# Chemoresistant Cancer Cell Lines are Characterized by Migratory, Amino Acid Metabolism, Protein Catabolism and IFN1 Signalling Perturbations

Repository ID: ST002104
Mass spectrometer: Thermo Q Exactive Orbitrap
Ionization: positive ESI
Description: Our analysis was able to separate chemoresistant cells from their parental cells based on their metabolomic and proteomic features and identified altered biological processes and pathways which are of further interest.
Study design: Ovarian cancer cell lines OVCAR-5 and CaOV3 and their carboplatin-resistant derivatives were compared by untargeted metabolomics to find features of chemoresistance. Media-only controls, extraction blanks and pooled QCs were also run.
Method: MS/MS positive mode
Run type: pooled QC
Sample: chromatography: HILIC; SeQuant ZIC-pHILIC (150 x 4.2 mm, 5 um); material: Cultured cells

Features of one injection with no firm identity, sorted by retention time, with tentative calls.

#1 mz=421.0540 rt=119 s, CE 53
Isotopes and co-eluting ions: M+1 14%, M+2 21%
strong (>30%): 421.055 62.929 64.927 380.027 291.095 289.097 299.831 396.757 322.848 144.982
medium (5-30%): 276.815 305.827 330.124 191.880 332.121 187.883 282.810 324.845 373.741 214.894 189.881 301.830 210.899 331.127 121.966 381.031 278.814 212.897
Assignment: Likely inorganic or metal-containing ion. Estimated probability 0.80.

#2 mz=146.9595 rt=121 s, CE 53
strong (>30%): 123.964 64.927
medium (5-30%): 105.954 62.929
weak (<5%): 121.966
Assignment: Likely inorganic or metal-containing ion. Estimated probability 0.80. The spectrum may be mixed.

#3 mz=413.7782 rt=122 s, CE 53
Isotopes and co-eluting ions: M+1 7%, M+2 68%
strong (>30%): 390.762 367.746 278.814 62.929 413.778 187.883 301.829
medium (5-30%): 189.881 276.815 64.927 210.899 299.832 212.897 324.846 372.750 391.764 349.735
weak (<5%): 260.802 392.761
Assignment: Likely inorganic or metal-containing ion. Estimated probability 0.80.

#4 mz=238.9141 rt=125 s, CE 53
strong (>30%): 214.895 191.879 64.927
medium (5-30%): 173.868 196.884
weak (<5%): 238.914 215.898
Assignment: Likely inorganic or metal-containing ion. Estimated probability 0.80.

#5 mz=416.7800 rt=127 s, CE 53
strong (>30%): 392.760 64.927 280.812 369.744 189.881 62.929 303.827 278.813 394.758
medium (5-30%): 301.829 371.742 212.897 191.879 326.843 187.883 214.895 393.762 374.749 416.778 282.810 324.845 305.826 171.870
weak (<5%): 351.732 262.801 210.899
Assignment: Likely inorganic or metal-containing ion. Estimated probability 0.80.

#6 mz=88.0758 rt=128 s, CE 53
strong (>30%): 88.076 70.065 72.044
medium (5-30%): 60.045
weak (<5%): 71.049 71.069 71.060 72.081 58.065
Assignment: Best ion formula, uncertain: C4H10NO+. This spectrum alone may not be enough to confirm it. Estimated probability 0.73.
Peak assignments: 58.065 C3H8N+ (loss of CH2O); 60.045 C2H6NO+ (loss of C2H4); 70.065 C4H8N+ (loss of H2O); 71.049 C4H7O+ (loss of NH3); 72.044 C3H6NO+ (loss of CH4); 88.076 C4H10NO+ precursor

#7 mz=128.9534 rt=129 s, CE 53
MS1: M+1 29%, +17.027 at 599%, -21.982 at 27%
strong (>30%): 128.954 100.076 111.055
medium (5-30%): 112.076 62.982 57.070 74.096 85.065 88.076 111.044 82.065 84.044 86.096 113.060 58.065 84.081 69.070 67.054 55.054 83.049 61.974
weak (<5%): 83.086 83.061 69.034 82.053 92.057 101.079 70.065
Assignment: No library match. Formula: undetermined.

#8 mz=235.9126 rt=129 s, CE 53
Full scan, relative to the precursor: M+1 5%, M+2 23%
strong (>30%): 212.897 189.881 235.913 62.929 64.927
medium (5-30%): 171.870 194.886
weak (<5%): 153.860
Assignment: Likely inorganic or metal-containing ion. Estimated probability 0.80.

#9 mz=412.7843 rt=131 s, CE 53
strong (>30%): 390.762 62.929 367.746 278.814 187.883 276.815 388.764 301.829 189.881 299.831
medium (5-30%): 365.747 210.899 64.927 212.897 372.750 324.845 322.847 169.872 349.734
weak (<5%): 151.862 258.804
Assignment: Likely inorganic or metal-containing ion. Estimated probability 0.80.

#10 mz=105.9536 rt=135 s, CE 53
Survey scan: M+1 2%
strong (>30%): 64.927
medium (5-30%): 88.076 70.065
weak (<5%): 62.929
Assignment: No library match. Formula: undetermined.

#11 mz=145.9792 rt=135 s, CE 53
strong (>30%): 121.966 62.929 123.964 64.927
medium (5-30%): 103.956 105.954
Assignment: Likely inorganic or metal-containing ion. Estimated probability 0.80. The spectrum may be mixed.

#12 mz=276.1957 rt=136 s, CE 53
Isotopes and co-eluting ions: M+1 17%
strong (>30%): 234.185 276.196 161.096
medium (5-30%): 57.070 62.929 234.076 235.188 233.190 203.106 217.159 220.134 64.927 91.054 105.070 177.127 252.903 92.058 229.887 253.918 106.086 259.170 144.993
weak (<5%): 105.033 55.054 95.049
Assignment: Likely formula C17H25NO2 ([M+H]+, ion C17H26NO2+). Estimated probability 0.77.
Peak assignments: 55.054 C4H7+; 57.070 C4H9+; 91.054 C7H7+ (loss of C10H19NO2); 95.049 C6H7O+ (loss of C11H19NO); 105.033 C7H5O+ (loss of C10H21NO); 105.070 C8H9+ (loss of C9H17NO2); 106.086 C4H12NO2+ (loss of C13H14); 161.096 C11H13O+ (loss of C6H13NO); 177.127 C12H17O+ (loss of C5H9NO); 203.106 C13H15O2+ (loss of C4H11N); 217.159 C15H21O+ (loss of C2H5NO); 220.134 C13H18NO2+ (loss of C4H8); 233.190 C16H25O+ (loss of HNCO); 234.185 C15H24NO+ (loss of C2H2O); 259.170 C17H23O2+ (loss of NH3); 276.196 C17H26NO2+ precursor

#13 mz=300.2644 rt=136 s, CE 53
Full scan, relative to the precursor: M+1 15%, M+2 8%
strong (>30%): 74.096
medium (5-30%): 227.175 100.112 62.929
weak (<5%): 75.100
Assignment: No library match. Ranked ion formulas (unconfirmed): C16H34N3O2+ 0.49. By mass alone: 100.112 C6H14N+, 74.096 C4H12N+.

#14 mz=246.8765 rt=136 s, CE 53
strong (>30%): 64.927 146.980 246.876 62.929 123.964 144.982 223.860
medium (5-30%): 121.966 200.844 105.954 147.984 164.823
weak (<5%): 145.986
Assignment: Likely inorganic or metal-containing ion. Estimated probability 0.80.

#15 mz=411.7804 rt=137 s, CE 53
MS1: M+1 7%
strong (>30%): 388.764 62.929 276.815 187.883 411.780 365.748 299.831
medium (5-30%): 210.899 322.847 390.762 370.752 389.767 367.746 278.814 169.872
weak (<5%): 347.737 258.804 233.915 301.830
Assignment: Likely inorganic or metal-containing ion. Estimated probability 0.80.
